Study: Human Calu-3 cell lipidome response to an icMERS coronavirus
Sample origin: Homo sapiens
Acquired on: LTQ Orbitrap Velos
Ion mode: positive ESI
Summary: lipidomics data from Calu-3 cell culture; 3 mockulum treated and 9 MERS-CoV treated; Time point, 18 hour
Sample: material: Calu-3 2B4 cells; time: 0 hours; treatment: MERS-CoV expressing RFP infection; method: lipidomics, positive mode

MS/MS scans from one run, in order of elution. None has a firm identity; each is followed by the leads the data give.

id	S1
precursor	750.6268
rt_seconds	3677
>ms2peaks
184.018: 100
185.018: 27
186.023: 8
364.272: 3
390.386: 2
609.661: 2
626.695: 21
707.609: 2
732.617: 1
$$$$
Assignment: Ion formula probably C42H87NO7P+. The selected precursor is its M+2 isotope peak.

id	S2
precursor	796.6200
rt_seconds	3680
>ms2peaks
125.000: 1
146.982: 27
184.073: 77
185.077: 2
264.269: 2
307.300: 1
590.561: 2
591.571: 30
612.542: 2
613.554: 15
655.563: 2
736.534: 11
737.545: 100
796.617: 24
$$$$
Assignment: Ion formula probably C44H88NNaO7P+. Class: Glycerophospholipids.
Annotated peaks: m/z 146.982 C2H5NaO4P+ | m/z 737.545 C41H79NaO7P+ (C3H9N lost) | m/z 796.617 C44H88NNaO7P+ (precursor)

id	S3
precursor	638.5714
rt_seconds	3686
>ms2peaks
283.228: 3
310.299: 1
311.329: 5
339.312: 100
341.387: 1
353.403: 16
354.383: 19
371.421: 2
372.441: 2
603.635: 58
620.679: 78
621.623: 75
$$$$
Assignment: The ion is C39H76NO5+. A better scan would help confirm this. Some main peaks are unassigned, so the spectrum may be mixed.

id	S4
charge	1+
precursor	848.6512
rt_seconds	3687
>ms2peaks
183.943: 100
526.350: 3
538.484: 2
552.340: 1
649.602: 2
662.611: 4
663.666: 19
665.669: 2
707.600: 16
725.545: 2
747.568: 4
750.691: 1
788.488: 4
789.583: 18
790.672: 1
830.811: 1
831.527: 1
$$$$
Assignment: Ion formula probably C48H92NNaO7P+. This ion alone may not settle the call. Some main peaks are unassigned, so the spectrum may be mixed.

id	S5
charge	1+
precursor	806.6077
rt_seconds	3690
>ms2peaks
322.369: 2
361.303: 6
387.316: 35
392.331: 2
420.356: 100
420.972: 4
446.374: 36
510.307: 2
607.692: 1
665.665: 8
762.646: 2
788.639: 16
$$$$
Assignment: The ion is C47H85NO7P+. A better scan would help confirm this.

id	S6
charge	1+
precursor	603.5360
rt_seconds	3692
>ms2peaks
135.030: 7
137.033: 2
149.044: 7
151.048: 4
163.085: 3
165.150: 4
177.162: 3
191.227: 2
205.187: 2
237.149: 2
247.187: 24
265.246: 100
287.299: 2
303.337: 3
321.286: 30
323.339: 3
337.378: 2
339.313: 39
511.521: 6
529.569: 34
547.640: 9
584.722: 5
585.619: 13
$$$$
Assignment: The ion is C39H71O4+. A better scan would help confirm this.

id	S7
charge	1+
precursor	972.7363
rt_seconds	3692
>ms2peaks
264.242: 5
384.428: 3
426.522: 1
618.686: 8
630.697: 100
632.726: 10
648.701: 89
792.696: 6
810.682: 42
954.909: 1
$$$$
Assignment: The ion is C54H102NO13+. Class: Sphingolipids. A better scan would help confirm this.
Annotated peaks: m/z 648.701 C44H90NO+ | m/z 810.682 C48H92NO8+

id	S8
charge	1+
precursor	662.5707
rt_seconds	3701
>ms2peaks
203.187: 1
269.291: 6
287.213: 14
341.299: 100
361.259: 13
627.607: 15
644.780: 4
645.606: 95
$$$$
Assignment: Ion formula probably C41H76NO5+. Some main peaks are unassigned, so the spectrum may be mixed.
